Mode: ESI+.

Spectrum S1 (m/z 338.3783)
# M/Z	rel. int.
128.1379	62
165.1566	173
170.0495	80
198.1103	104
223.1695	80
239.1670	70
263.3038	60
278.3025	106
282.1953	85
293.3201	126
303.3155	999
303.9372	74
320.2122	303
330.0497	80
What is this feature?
Best ion formula, uncertain: C23H48N+. This scan alone may not settle the call. Some main peaks are unassigned, so the spectrum may be mixed. Elutes at 3449 s.

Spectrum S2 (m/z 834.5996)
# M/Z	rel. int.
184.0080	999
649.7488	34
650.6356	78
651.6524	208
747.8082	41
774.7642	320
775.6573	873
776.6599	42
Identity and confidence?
Best ion formula, uncertain: C48H85NO8P+. This scan alone may not settle the call. Elutes at 3469 s.

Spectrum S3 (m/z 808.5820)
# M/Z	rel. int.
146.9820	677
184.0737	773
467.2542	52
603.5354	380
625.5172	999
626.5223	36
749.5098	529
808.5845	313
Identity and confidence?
Tentatively the lipid PC 36:2 (C44H84NO8P, [M+Na]+). This scan alone may not settle the call. Confidence 0.66. Elutes at 3471 s.
Peak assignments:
  808.5845 C44H84NNaO8P+ precursor
  749.5098 C41H75NaO8P+ (C3H9N lost)
  467.2542 C23H41NaO6P+
  146.9820 C2H5NaO4P+

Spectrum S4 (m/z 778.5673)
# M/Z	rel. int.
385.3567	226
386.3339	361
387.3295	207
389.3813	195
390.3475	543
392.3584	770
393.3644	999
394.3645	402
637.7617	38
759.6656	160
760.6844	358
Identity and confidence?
Best ion formula, uncertain: C45H79NO7P+. What was isolated is the M+2 isotope of that ion. Confidence 0.65. Elutes at 3477 s.

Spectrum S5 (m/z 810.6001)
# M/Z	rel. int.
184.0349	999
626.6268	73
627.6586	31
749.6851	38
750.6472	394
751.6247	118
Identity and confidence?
Best ion formula, uncertain: C46H85NO8P+. Elutes at 3494 s.

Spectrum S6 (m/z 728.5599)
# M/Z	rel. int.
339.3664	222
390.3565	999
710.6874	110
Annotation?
Probably PE 36:1, C41H80NO8P, as [M+H-H2O]+. Confidence 0.71. Elutes at 3502 s.
Peak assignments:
  390.3565 C22H48NO4+

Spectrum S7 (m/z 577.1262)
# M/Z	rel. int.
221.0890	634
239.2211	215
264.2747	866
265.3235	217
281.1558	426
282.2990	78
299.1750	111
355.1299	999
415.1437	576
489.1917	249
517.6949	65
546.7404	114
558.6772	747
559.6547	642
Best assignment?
Likely siloxane background ion. This scan alone may not settle the call. Confidence 0.93. Elutes at 3509 s.

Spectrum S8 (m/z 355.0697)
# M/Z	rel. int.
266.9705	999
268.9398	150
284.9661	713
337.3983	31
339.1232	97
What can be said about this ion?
Likely inorganic or metal-containing ion. Confidence 0.65. Elutes at 3510 s.

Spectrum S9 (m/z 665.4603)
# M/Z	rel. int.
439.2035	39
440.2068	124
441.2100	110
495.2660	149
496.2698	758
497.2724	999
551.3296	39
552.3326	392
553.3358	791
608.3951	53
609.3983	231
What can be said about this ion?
Best ion formula, uncertain: C42H64O4P+. What was isolated is the M+2 isotope of that ion. Elutes at 3512 s.

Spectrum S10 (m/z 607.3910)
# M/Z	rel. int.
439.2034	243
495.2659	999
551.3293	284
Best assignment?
Likely formula C38H55O4P ([M+H]+, ion C38H56O4P+). Class: Organic phosphoric acids and derivatives. Confidence 0.88. Elutes at 3514 s.
Chance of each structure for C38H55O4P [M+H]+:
  CC(C)(C)c1ccc(OP(=O)(Oc2ccc(C(C)(C)C)cc2C(C)(C)C)Oc2ccc(C(C)(C)C)cc2C(C)(C)C)cc1 (in silico) (0.16)
  (2-tert-butylphenyl) bis(2,4-ditert-butylphenyl) phosphate, CC(C)(C)c1ccc(OP(=O)(Oc2ccccc2C(C)(C)C)Oc2ccc(C(C)(C)C)cc2C(C)(C)C)c(C(C)(C)C)c1 (0.04)
  none of these (0.80)
Peak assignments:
  551.3293 C34H48O4P+ (C4H8 lost)
  495.2659 C30H40O4P+
  439.2034 C26H32O4P+

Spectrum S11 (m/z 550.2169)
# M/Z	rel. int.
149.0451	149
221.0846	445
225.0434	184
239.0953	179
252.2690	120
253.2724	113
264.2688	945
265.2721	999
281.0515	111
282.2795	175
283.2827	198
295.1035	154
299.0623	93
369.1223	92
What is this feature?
Likely siloxane background ion. This scan alone may not settle the call. Confidence 0.92. Elutes at 3517 s.

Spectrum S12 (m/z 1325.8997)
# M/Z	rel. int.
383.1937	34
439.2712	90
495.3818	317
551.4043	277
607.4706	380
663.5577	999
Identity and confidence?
Best ion formula, uncertain: C84H127O8P2+. This ion alone may not settle the call. Some main peaks are unassigned, so the spectrum may be mixed. Elutes at 3519 s.

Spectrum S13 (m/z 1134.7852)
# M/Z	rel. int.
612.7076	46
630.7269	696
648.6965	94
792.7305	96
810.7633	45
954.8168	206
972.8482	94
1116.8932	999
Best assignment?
Best ion formula, uncertain: C60H112NO18+. This scan alone may not settle the call. Some main peaks are unassigned, so the spectrum may be mixed. Elutes at 3524 s.

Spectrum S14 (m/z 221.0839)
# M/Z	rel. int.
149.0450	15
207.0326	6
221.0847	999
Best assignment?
Likely siloxane background ion. Confidence 0.95. Elutes at 3525 s.

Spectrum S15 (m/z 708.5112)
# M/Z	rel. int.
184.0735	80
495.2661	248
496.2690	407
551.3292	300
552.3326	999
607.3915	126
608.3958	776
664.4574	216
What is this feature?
Candidate ion formulas, none certain: C37H76NO7P2+ 0.09. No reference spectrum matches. Elutes at 3526 s.

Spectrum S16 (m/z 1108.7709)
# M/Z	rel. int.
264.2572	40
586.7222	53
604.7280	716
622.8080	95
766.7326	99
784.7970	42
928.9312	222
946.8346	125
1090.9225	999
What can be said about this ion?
Best ion formula, uncertain: C58H110NO18+. This scan alone may not settle the call. Some main peaks are unassigned, so the spectrum may be mixed. Elutes at 3529 s.

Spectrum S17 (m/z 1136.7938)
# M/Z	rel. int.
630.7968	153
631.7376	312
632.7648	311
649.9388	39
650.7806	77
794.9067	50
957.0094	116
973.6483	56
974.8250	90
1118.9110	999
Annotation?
Best ion formula, uncertain: C60H112NO18+. What was isolated is the M+2 isotope of that ion. Elutes at 3530 s.

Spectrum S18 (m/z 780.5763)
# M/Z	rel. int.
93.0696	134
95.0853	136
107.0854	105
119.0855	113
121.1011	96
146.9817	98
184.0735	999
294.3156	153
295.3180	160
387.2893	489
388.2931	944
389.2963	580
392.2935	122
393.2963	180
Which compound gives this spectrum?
Fragments with one fitting formula: 121.1011 C9H13+, 119.0855 C9H11+, 107.0854 C8H11+, 95.0853 C7H11+, 93.0696 C7H9+. Formula: undetermined. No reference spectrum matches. Elutes at 3531 s.

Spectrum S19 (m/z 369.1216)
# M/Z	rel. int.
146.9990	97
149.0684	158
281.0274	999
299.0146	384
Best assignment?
Likely siloxane background ion. This scan alone may not settle the call. Confidence 0.93. Elutes at 3532 s.

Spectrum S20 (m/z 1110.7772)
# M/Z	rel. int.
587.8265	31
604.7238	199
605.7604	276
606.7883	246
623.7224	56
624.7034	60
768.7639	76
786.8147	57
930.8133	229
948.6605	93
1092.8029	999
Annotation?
Best ion formula, uncertain: C58H110NO18+. What was isolated is the M+2 isotope of that ion. Elutes at 3536 s.

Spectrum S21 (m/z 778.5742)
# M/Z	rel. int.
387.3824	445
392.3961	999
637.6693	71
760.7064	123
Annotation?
The ion is C45H81NO7P+. This scan alone may not settle the call. Some main peaks are unassigned, so the spectrum may be mixed. Elutes at 3539 s.

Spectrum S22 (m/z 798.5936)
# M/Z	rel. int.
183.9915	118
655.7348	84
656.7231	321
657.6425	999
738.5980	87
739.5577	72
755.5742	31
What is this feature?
Best ion formula, uncertain: C45H83NO8P+. What was isolated is the M+2 isotope of that ion. Confidence 0.79. Elutes at 3544 s.

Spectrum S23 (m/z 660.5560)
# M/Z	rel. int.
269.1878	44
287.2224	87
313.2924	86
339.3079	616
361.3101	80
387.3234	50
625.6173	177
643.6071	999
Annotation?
The ion is C41H74NO5+. This scan alone may not settle the call. Some main peaks are unassigned, so the spectrum may be mixed. Elutes at 3547 s.

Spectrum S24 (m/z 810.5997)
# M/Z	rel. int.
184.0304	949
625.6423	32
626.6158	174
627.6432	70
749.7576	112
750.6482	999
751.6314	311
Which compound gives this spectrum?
Best ion formula, uncertain: C46H85NO8P+. Elutes at 3557 s.

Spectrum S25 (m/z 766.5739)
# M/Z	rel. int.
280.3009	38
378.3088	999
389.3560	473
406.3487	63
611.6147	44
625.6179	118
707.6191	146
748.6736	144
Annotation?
The ion is C44H81NO7P+. This scan alone may not settle the call. Some main peaks are unassigned, so the spectrum may be mixed. Elutes at 3562 s.

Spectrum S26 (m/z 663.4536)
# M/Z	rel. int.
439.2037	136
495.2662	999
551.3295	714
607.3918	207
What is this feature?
[M+H]+ of C42H63O4P, probably Tris(2,4-di-tert-butylphenyl)phosphate, CC(C)(C)c1ccc(OP(=O)(Oc2ccc(C(C)(C)C)cc2C(C)(C)C)Oc2ccc(C(C)(C)C)cc2C(C)(C)C)c(C(C)(C)C)c1. Class: Organic phosphoric acids and derivatives. Confidence 0.80. Elutes at 3572 s.
Chance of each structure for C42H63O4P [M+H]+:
  Tris(2,4-di-tert-butylphenyl)phosphate, CC(C)(C)c1ccc(OP(=O)(Oc2ccc(C(C)(C)C)cc2C(C)(C)C)Oc2ccc(C(C)(C)C)cc2C(C)(C)C)c(C(C)(C)C)c1 (0.80)
  tris(3,5-ditert-butylphenyl) phosphate, CC(C)(C)c1cc(OP(=O)(Oc2cc(C(C)(C)C)cc(C(C)(C)C)c2)Oc2cc(C(C)(C)C)cc(C(C)(C)C)c2)cc(C(C)(C)C)c1 (0.04)
  none of these (0.16)
Peak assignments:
  607.3918 C38H56O4P+ (C4H8 lost)
  551.3295 C34H48O4P+
  495.2662 C30H40O4P+
  439.2037 C26H32O4P+

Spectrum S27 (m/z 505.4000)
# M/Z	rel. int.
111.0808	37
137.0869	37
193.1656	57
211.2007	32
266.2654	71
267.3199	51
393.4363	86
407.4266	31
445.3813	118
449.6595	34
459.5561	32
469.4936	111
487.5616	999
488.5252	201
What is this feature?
Best ion formula, uncertain: C30H53N2O4+. This scan alone may not settle the call. Some main peaks are unassigned, so the spectrum may be mixed. Elutes at 3585 s.

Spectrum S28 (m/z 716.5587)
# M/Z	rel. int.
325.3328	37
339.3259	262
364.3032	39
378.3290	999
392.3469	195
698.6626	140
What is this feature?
Likely formula C40H78NO7P ([M+H]+, ion C40H79NO7P+). This scan alone may not settle the call. Confidence 0.93. Elutes at 3590 s.
Peak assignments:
  339.3259 C22H43O2+

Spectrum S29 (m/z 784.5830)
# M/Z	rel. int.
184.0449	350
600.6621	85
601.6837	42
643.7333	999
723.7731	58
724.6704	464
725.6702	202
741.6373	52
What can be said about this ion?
Best ion formula, uncertain: C44H83NO8P+. This scan alone may not settle the call. Some main peaks are unassigned, so the spectrum may be mixed. Elutes at 3591 s.

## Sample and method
Source: Homo sapiens
Acquired on: LTQ Orbitrap Velos
This injection: material: primary lung fibroblasts; time: 24 h; treatment: icMERS-CoV infection; method: lipidomics LC-MS/MS, positive mode, HSS T3, LTQ Orbitrap Velos
Study: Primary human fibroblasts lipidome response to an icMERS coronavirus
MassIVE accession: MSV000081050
